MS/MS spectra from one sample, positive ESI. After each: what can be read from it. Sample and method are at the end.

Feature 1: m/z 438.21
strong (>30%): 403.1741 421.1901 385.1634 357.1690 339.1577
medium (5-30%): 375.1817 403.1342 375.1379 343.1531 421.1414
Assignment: Unassigned. Retention 344 s.

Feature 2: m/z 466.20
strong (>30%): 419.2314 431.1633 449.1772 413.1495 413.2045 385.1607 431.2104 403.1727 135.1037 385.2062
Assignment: Probably not a sample metabolite as such: calcium adduct ion, CaC18H38N2O7S+. Retention 345 s.

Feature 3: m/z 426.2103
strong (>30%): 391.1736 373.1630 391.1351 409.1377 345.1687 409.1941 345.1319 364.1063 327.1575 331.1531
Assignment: No confident match or formula. Retention 351 s.

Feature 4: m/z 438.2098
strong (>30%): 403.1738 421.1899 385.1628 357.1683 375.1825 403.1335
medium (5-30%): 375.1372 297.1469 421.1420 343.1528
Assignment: Unassigned. Retention 350 s.

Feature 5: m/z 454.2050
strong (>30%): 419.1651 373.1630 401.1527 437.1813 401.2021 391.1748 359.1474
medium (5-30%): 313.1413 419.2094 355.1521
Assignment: No annotation. Retention 352 s.

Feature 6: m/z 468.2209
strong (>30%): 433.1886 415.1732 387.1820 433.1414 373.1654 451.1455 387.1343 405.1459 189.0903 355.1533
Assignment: No annotation. Retention 344 s.

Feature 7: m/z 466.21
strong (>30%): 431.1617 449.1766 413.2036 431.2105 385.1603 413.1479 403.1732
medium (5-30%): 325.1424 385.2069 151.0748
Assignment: Small ions: 151.0748 C9H11O2+. Retention 351 s.

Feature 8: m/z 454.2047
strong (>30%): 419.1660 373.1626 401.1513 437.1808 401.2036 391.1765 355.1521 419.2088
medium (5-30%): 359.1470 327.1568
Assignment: No confident match or formula. Retention 340 s.

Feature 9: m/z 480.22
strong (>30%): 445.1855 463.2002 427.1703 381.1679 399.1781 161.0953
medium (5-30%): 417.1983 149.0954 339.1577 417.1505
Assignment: Small ions: 149.0954 C10H13O+. Retention 338 s.

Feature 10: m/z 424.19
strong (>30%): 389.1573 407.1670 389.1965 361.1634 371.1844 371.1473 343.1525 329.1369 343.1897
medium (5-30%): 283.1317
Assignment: Reads as metal adduct ion. A better scan would help confirm this. Retention 349 s.

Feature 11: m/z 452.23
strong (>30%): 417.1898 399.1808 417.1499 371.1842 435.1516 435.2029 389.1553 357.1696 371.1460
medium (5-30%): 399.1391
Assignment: Not annotated. Retention 353 s.

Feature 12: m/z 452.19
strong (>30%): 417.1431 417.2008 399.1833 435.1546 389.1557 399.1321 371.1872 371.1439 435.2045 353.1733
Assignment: Unassigned. Retention 340 s.

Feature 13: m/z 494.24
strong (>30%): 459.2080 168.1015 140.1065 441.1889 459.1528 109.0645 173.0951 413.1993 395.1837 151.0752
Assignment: Small ions: 168.1015 C9H14NO2+, 151.0752 C9H11O2+, 140.1065 C8H14NO+, 109.0645 C7H9O+. Retention 352 s.

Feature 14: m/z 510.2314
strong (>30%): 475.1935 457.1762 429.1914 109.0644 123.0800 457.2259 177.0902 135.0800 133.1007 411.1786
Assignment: Small ions: 135.0800 C9H11O+, 133.1007 C10H13+, 123.0800 C8H11O+, 109.0644 C7H9O+. Retention 348 s.

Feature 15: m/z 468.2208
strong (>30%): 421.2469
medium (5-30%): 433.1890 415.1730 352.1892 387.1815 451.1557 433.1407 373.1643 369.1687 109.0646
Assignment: Small ions: 109.0646 C7H9O+. Retention 350 s.

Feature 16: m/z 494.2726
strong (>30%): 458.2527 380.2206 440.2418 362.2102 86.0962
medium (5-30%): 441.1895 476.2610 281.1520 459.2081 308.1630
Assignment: Small ions: 86.0962 C5H12N+. Commonly read as 86.0962 (leucine or isoleucine immonium), though other structures fit. Retention 356 s.

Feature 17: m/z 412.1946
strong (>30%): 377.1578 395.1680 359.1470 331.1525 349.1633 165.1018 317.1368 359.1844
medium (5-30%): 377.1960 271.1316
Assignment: Small ions: 165.1018 C9H13N2O+. Retention 353 s.

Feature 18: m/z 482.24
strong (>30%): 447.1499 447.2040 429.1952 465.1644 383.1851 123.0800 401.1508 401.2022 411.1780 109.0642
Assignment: Small ions: 123.0800 C8H11O+, 109.0642 C7H9O+. Retention 349 s.

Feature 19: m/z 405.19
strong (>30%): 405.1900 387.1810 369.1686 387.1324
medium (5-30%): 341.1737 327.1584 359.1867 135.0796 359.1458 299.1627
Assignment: Small ions: 135.0796 C9H11O+. Retention 348 s.

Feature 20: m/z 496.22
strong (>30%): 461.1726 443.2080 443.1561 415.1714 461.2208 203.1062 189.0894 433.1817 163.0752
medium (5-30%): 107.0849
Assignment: Small ions: 107.0849 C8H11+. Retention 339 s.

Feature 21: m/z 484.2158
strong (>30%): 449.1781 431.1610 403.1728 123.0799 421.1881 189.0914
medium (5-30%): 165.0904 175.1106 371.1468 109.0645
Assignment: Small ions: 165.0904 C10H13O2+, 123.0799 C8H11O+, 109.0645 C7H9O+. Retention 347 s.

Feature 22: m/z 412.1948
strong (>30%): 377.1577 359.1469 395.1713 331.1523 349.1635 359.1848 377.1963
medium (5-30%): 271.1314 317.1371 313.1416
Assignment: No confident match or formula. Retention 347 s.

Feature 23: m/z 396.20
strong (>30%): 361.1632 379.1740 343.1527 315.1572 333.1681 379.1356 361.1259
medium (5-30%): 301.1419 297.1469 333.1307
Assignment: Not annotated. Retention 342 s.

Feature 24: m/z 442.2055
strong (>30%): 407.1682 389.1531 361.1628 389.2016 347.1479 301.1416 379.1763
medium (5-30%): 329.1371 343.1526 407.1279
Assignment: No confident match or formula. Retention 351 s.

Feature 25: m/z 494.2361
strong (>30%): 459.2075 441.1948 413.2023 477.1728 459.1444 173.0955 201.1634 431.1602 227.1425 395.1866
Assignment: No confident match or formula. Retention 343 s.

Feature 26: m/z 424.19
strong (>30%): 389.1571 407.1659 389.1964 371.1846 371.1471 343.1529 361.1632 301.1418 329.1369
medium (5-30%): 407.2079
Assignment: Reads as metal adduct ion. A better scan would help confirm this. Retention 354 s.

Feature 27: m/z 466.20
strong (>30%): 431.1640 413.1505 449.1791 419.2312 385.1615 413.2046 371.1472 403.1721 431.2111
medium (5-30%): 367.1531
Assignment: Probably not a sample metabolite as such: calcium adduct ion, CaC18H38N2O7S+. Retention 338 s.

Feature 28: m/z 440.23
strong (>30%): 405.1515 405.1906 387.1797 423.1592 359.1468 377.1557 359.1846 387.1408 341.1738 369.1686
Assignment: Unassigned. Retention 345 s.

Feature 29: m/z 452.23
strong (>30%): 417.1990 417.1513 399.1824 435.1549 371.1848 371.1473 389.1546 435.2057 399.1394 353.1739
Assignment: No confident match or formula. Retention 347 s.

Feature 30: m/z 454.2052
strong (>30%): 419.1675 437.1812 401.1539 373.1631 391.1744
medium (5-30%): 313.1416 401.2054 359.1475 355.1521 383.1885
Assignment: No confident match or formula. Retention 346 s.

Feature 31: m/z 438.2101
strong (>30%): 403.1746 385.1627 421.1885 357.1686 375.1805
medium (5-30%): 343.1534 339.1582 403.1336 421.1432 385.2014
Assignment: Not annotated. Retention 356 s.

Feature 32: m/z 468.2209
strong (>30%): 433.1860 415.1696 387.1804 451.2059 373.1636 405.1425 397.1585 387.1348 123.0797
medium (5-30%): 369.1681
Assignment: Small ions: 123.0797 C8H11O+. Retention 356 s.

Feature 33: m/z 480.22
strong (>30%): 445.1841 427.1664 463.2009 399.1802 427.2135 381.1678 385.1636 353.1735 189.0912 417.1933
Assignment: Unknown. Retention 352 s.

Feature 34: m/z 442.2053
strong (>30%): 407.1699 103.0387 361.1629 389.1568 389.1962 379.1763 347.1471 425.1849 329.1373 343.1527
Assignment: Small ions: 103.0387 C4H7O3+. Retention 343 s.

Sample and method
Source given for the study: environmental samples
Mass spectrometer: Q Exactive
Sample: method: C18 reverse phase, positive mode, Q Exactive; setting: Amazon rain-forest soil; extract: solid phase extraction (PPL), methanol; material: soil dissolved organic matter
Dataset: Soil DOM
